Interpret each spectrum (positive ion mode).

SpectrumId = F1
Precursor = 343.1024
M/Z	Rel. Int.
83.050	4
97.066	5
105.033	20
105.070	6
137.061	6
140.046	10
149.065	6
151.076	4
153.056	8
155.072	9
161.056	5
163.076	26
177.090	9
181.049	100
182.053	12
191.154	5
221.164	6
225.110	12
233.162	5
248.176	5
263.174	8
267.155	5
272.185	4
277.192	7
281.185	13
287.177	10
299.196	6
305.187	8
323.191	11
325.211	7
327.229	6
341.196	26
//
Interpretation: Likely formula C15H20O10 ([M+H-H2O]+, ion C15H19O9+). A better scan would help confirm this. Observed at 200 s.
Ranked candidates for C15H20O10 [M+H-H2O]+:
- 24% COc1cc(C(=O)OCC2OC(O)C(O)C(O)C2O)cc(OC)c1O
- 7% Benzoic acid + 1O, 2MeO, O-Hex, COc1cc(C(=O)OC2OC(CO)C(O)C(O)C2O)cc(OC)c1O
- 4% COc1cc(C(=O)OC2C(O)OC(CO)C(O)C2O)cc(OC)c1O
- 3% COc1cc(C(=O)OC2C(O)C(O)OC(CO)C2O)cc(OC)c1O (in silico)
- 62% something else
Peaks:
- m/z 83.050 C5H7O+
- m/z 97.066 C6H9O+
- m/z 105.033 C7H5O+
- m/z 105.070 C8H9+
- m/z 137.061 C8H9O2+
- m/z 151.076 C9H11O2+
- m/z 153.056 C8H9O3+
- m/z 155.072 C8H11O3+
- m/z 163.076 C10H11O2+
- m/z 177.090 C11H13O2+
- m/z 181.049 C9H9O4+

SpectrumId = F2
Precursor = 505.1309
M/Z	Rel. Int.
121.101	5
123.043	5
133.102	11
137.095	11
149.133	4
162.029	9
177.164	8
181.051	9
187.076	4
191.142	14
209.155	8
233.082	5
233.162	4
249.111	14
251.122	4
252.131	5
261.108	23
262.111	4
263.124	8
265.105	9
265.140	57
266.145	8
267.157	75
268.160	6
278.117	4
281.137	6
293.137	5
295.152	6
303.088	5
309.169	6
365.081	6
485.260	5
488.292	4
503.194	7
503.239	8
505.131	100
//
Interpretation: The ion is C22H26NaO12+. A better scan would help confirm this. Observed at 200 s.

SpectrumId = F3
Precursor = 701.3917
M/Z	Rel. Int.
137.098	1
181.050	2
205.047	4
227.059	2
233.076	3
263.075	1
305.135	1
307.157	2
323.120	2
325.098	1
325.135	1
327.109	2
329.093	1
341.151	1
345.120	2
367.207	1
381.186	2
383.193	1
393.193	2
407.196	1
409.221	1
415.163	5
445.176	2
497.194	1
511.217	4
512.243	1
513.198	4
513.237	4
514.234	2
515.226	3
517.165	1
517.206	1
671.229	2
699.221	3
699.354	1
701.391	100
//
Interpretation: Tentative composition C30H62NaO16+. Another ion of the same compound would help confirm this. Observed at 213 s.

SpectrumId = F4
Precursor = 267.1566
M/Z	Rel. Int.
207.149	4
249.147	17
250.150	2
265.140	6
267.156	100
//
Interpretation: Tentatively Brassylic acid, O=C(O)CCCCCCCCCCCC(=O)O or a related isomer (C13H24O4, [M+Na]+). Observed at 203 s.
Ranked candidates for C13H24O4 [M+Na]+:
- 40% Brassylic acid, O=C(O)CCCCCCCCCCCC(=O)O
- 3% 7-Megastigmene-3,5,6,9-tetraol, CC(O)C=CC1(O)C(C)(C)CC(O)CC1(C)O
- 57% something else
Peaks:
- m/z 249.147 C13H22NaO3+
- m/z 267.156 precursor

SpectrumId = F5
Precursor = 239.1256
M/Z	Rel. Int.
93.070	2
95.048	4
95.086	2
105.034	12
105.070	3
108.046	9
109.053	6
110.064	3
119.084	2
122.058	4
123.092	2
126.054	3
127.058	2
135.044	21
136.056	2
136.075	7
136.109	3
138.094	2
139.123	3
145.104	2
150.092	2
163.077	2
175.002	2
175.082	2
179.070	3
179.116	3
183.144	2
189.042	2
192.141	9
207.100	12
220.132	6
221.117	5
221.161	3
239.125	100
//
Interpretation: Neutral losses: H2O to 221.117, CH4O to 207.100. Small ions: 138.094 C8H12NO+. Formula candidates: C13H19O4+ (score 0.39, explains 49%). Observed at 180 s.

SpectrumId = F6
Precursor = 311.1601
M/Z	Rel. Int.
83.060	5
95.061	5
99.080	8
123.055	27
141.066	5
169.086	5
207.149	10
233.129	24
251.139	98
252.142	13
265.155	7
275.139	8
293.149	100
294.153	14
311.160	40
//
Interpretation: Likely formula C15H22N2O5 ([M+H]+, ion C15H23N2O5+). Observed at 193 s.
Peaks:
- m/z 83.060 C4H7N2+
- m/z 95.061 C5H7N2+
- m/z 99.080 C6H11O+
- m/z 123.055 C6H7N2O+
- m/z 141.066 C6H9N2O2+
- m/z 169.086 C9H13O3+
- m/z 207.149 C12H19N2O+
- m/z 233.129 C13H17N2O2+
- m/z 251.139 C13H19N2O3+
- m/z 265.155 C14H21N2O3+
- m/z 275.139 C15H19N2O3+
- m/z 293.149 C15H21N2O4+
- m/z 311.160 precursor

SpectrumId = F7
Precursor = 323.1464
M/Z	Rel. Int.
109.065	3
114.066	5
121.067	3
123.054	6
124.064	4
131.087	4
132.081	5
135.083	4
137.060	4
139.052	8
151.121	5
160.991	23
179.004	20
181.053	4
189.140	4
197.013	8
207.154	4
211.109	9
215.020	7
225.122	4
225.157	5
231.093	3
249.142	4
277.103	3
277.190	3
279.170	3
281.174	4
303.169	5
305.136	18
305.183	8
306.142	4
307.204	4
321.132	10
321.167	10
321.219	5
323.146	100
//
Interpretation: Tentative composition C15H24NaO6+. The call may need more than this one scan. Observed at 197 s.

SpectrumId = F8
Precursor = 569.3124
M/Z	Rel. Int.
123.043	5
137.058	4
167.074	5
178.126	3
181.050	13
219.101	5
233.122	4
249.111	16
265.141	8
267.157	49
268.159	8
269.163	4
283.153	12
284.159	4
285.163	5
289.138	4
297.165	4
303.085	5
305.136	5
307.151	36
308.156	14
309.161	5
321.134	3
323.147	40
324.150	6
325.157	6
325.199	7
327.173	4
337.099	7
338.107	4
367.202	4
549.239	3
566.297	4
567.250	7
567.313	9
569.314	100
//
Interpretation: [M+Na]+ of C24H50O13; best candidate, uncertain: dodecaethylene glycol, OCCOCCOCCOCCOCCOCCOCCOCCOCCOCCOCCOCCO. Another ion of the same compound would help confirm this. Observed at 202 s.
Peaks:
- m/z 337.099 C9H21O13+
- m/z 367.202 C16H31O9+
- m/z 569.314 precursor

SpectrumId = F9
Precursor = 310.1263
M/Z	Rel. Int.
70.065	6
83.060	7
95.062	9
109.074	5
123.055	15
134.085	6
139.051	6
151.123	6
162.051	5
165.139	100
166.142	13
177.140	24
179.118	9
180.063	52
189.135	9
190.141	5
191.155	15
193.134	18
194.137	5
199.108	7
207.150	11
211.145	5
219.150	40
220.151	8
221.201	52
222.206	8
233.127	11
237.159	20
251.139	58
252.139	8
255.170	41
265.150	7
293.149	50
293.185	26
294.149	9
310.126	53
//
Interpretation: Small ions: 95.062 C5H7N2+, 70.065 C4H8N+. Observed at 196 s.

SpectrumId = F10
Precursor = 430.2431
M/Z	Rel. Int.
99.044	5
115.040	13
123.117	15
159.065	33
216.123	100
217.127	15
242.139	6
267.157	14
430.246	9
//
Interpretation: Likely COC(=O)CCC(=O)OCCN1C(C)(C)CC(OC(=O)CCC(=O)OC)CC1(C)C (C21H35NO8, [M+H]+). Class: Carboxylic acids and derivatives. Observed at 206 s.
Ranked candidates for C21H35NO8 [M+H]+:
- 78% COC(=O)CCC(=O)OCCN1C(C)(C)CC(OC(=O)CCC(=O)OC)CC1(C)C
- 22% something else
Peaks:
- m/z 99.044 C5H7O2+
- m/z 115.040 C5H7O3+ from *C(=O)CCC(=O)OC
- m/z 123.117 C9H15+
- m/z 159.065 C7H11O4+ from *CCOC(=O)CCC(=O)OC
- m/z 216.123 C10H18NO4+
- m/z 242.139 C12H20NO4+
- m/z 267.157 C15H23O4+
- m/z 430.246 precursor

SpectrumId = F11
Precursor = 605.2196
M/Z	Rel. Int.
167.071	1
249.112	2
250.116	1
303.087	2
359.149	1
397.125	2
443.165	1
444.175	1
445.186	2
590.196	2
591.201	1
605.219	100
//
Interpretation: Tentatively Lyoniresinol 9'-glucoside, COc1cc(C2c3c(cc(OC)c(O)c3OC)CC(CO)C2COC2OC(CO)C(O)C(O)C2O)cc(OC)c1O or a related isomer (C28H38O13, [M+Na]+). Observed at 190 s.
Ranked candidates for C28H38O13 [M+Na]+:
- 67% Lyoniresinol 9'-glucoside, COc1cc(C2c3c(cc(OC)c(O)c3OC)CC(CO)C2COC2OC(CO)C(O)C(O)C2O)cc(OC)c1O
- 9% Lyoniresinol 9-glucoside, COc1cc(C2c3c(cc(OC)c(O)c3OC)CC(COC3OC(CO)C(O)C(O)C3O)C2CO)cc(OC)c1O
- 24% something else
Peaks:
- m/z 167.071 C9H11O3+
- m/z 397.125 C20H22NaO7+
- m/z 443.165 C22H28NaO8+
- m/z 605.219 precursor

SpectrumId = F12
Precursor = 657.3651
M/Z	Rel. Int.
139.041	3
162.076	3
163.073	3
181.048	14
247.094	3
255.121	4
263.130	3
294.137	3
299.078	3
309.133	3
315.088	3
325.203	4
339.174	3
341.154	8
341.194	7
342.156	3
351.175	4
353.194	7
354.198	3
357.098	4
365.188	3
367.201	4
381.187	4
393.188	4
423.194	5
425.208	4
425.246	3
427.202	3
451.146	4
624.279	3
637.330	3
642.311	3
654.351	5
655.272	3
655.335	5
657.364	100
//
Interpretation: The ion is C28H58NaO15+. Another ion of the same compound would help confirm this. Observed at 210 s.

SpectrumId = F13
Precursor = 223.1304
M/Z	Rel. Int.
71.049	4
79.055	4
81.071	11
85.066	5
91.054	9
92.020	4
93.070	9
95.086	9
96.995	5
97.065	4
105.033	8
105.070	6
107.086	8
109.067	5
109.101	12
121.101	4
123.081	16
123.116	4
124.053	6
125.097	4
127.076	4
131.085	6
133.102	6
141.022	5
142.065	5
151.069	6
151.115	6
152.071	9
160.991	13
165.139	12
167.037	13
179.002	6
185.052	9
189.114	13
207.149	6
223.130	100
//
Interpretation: Small ions: 81.071 C6H9+. Observed at 206 s.

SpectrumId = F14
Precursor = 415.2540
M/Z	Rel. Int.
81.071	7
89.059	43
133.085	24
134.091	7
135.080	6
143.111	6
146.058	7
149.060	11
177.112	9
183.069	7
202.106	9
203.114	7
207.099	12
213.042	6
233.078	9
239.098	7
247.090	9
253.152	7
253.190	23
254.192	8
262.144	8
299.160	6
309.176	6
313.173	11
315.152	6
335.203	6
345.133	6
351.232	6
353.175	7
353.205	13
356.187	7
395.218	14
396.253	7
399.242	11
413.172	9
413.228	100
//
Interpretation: The ion is C18H39O10+. A better scan would help confirm this. Much of the strong signal is not assigned to this ion. Observed at 182 s.

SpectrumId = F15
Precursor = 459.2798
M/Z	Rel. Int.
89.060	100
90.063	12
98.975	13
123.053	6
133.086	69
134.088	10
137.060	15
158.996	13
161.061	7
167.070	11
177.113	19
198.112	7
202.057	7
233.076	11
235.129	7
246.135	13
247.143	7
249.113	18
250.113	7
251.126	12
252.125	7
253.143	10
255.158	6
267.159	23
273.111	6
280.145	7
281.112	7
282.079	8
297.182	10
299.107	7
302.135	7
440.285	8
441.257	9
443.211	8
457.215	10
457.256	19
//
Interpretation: [M+H]+ of C20H42O11; best candidate, uncertain: decaethylene glycol, OCCOCCOCCOCCOCCOCCOCCOCCOCCOCCO. Observed at 189 s.
Ranked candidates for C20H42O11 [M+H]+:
- 61% decaethylene glycol, OCCOCCOCCOCCOCCOCCOCCOCCOCCOCCO
- 39% something else
Peaks:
- m/z 89.060 C4H9O2+
- m/z 133.086 C6H13O3+
- m/z 137.060 C8H9O2+
- m/z 161.061 C10H9O2+
- m/z 167.070 C9H11O3+
- m/z 177.113 C8H17O4+
- m/z 249.113 C14H17O4+
- m/z 251.126 C14H19O4+

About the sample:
Organism or sample type: Homo sapiens
Mass spectrometer: maXis
Study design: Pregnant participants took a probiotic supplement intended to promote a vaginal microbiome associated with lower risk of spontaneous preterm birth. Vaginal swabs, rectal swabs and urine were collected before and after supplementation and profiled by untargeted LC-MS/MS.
Run details: method: C18 RP-UHPLC, positive, Bruker maXis Impact; treatment: after probiotic supplement; material: rectal swab; clinical group: pregnant
Title: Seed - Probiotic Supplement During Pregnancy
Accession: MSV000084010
